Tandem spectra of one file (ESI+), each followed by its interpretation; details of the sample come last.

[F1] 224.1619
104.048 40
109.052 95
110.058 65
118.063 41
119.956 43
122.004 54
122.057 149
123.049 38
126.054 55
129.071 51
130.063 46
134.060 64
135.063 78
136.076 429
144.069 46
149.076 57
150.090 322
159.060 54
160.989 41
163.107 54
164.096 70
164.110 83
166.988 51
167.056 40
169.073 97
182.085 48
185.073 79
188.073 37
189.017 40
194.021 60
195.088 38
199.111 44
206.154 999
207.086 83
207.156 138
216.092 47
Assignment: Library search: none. No formula scored well. Observed at 210 s.

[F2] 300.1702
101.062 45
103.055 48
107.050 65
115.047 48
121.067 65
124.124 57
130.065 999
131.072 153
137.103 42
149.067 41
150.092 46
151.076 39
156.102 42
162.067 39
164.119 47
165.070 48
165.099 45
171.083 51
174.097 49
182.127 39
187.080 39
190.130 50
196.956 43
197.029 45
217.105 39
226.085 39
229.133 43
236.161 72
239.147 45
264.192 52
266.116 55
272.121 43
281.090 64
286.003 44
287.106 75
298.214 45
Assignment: Likely formula C17H21N3O2 ([M+H]+, ion C17H22N3O2+). Observed at 213 s.
Peak formulas, by exact mass: 103.055 = C8H7+; 130.065 = C9H8N+; 156.102 = C8H14NO2+; 164.119 = C9H14N3+; 165.070 = C13H9+; 229.133 = C14H17N2O+

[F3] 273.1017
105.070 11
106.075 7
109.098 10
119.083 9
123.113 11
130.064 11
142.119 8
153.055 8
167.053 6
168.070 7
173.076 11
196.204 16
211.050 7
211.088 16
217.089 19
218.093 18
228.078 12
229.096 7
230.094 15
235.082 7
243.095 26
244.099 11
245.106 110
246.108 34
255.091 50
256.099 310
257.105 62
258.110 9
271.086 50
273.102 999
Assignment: Likely formula C18H12N2O ([M+H]+, ion C18H13N2O+). Observed at 223 s.
Ranked candidates for C18H12N2O [M+H]+: 5,7-dihydroindolo[2,3-b]carbazol-6-ol, Oc1c2[nH]c3ccccc3c2cc2c1[nH]c1ccccc12 0.34; 3-(quinolin-4-ylmethylidene)-1H-indol-2-one, O=C1Nc2ccccc2C1=Cc1ccnc2ccccc12 0.08; something else 0.58
Peak formulas, by exact mass: 230.094 = C17H12N+; 245.106 = C17H13N2+; 255.091 = C18H11N2+; 273.102 = C18H13N2O+ (precursor)

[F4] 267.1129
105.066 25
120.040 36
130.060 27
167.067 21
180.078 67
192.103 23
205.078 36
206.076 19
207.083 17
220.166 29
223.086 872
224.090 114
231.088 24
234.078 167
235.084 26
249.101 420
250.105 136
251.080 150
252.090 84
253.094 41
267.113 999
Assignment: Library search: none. Formula candidates: C16H15N2O2+ 0.92. The first would be C16H14N2O2 as [M+H]+. Under C16H15N2O2+: main product ions: 251.080 C15H11N2O2+, 249.101 C16H13N2O+, 223.086 C14H11N2O+. Precursor loses H2O to 249.101. Observed at 223 s.

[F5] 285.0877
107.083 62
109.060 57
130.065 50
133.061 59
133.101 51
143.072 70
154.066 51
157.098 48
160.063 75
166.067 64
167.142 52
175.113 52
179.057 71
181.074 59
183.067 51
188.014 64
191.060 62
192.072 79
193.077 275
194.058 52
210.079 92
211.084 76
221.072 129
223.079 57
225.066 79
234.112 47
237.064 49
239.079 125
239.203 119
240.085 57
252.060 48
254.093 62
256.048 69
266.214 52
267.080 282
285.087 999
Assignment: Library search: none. No formula scored well. Precursor loses C2H4O2 to 225.066, CH2O2 + H2O to 221.072. Small ions: 133.101 C10H13+, 130.065 C9H8N+. Often a marker: 130.065 (indole methylene); isomers are possible. Observed at 235 s.

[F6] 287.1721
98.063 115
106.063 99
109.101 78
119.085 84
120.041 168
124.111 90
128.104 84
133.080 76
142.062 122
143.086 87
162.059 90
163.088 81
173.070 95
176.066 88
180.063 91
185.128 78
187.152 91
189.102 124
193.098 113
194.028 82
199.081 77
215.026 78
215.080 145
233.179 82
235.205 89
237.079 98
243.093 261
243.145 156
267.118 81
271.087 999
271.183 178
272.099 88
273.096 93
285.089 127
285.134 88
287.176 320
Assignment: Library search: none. No formula scored well. Small ions: 119.085 C9H11+, 109.101 C8H13+. Observed at 237 s.

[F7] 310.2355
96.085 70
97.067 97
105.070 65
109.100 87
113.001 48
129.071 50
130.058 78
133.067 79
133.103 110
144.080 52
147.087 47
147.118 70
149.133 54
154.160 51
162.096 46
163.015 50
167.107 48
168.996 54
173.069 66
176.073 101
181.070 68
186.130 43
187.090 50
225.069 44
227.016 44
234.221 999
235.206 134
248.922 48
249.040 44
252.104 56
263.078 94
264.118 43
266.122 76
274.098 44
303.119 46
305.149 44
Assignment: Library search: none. Formula candidates: C18H32NO3+ 0.20. Small ions: 105.070 C8H9+. Observed at 237 s.

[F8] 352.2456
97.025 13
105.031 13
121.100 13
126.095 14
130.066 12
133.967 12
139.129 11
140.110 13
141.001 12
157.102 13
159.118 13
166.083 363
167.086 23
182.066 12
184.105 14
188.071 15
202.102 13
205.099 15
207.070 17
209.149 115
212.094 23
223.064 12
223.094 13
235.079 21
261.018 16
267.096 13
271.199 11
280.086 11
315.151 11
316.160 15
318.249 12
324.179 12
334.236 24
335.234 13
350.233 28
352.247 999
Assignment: Ion formula probably C18H35NNaO4+. Observed at 238 s.
Peak formulas, by exact mass: 166.083 = C7H13NNaO2+; 209.149 = C11H22NaO2+; 334.236 = C18H33NNaO3+; 352.247 = C18H35NNaO4+ (precursor)

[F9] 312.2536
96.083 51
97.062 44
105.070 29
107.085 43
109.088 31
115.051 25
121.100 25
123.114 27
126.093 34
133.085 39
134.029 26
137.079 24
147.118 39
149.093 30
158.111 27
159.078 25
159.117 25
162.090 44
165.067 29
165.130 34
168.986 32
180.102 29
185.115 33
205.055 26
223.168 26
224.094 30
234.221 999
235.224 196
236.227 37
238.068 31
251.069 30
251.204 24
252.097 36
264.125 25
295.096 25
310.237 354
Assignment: Ion formula probably C18H34NO3+. Observed at 238 s.
Peak formulas, by exact mass: 107.085 = C8H11+; 162.090 = C10H12NO+; 234.221 = C16H28N+

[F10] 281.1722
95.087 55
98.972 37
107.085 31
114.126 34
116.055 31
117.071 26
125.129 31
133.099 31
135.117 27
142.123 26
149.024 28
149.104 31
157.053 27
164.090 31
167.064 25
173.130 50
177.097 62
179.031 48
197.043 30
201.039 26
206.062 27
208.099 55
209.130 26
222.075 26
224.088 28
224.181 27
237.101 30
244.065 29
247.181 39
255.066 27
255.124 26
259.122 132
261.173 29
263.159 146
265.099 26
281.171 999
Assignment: Ion formula probably C16H25O4+. This spectrum alone may not be enough to confirm it. Observed at 241 s.

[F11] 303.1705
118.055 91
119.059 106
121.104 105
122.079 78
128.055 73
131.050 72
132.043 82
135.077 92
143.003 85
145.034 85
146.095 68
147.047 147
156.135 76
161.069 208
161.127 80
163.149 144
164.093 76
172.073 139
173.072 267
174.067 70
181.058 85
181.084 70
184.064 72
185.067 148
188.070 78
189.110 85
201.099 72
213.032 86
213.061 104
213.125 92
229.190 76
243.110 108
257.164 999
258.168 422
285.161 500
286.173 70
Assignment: Likely formula C17H22N2O3 ([M+H]+, ion C17H23N2O3+). Observed at 243 s.
Peak formulas, by exact mass: 132.043 = C8H6NO+; 146.095 = C10H12N+; 161.069 = C9H9N2O+; 161.127 = C7H17N2O2+; 163.149 = C12H19+; 181.084 = C10H13O3+; 188.070 = C11H10NO2+; 213.125 = C15H17O+; 243.110 = C14H15N2O2+; 257.164 = C16H21N2O+; 285.161 = C17H21N2O2+

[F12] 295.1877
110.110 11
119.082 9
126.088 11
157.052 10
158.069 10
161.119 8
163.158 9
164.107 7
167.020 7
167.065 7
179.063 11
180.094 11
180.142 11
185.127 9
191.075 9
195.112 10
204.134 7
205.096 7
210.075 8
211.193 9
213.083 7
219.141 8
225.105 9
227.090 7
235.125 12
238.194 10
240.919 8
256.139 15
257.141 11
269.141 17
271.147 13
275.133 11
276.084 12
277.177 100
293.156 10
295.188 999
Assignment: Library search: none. Formula candidates: C17H27O4+ 0.18. Precursor loses H2O to 277.177. Observed at 261 s.

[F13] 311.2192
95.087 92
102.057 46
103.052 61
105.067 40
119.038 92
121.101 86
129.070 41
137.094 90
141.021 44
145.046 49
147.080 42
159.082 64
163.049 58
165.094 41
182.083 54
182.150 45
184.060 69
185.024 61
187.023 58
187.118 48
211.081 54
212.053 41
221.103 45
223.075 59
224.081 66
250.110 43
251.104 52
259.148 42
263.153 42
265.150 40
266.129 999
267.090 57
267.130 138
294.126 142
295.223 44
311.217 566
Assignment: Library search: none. No formula scored well. Small ions: 121.101 C9H13+, 95.087 C7H11+. Observed at 265 s.

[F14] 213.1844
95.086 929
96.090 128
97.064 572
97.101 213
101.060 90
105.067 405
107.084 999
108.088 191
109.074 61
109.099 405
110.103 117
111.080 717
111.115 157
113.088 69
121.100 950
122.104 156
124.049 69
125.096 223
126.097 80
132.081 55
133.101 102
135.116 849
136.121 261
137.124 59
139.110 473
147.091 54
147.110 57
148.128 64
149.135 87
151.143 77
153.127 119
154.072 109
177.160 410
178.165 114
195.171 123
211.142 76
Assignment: Likely formula C13H24O2 ([M+H]+, ion C13H25O2+). Observed at 284 s.
Ranked candidates for C13H24O2 [M+H]+: delta-Tridecalactone, CCCCCCCCC1CCCC(=O)O1 0.19; something else 0.81
Peak formulas, by exact mass: 95.086 = C7H11+; 97.064 = C6H9O+; 97.101 = C7H13+; 101.060 = C5H9O2+; 107.084 = C8H11+; 111.080 = C7H11O+; 111.115 = C8H15+; 125.096 = C8H13O+; 133.101 = C10H13+; 135.116 = C10H15+; 139.110 = C9H15O+; 153.127 = C10H17O+

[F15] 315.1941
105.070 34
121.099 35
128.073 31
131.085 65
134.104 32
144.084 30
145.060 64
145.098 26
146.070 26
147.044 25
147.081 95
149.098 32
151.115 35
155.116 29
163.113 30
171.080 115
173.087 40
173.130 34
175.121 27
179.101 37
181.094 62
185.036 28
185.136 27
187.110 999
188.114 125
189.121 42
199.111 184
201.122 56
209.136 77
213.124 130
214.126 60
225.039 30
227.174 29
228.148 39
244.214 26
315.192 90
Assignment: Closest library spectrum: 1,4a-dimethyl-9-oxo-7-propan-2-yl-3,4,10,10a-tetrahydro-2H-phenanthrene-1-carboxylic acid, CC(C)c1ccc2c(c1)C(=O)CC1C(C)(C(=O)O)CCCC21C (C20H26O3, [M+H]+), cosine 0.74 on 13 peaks; too weak to name it. No formula scored well. Small ions: 131.085 C10H11+. Observed at 349 s.

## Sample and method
Source: Actinomycetes
Study design: Actinomycete strains were extracted with different solvents and profiled by LC-MS/MS to mine peptides and other novel compounds. The design compares extracts of several strains and extraction fractions.
Title: T ISH SEVEN STRAIN MODELLING
MassIVE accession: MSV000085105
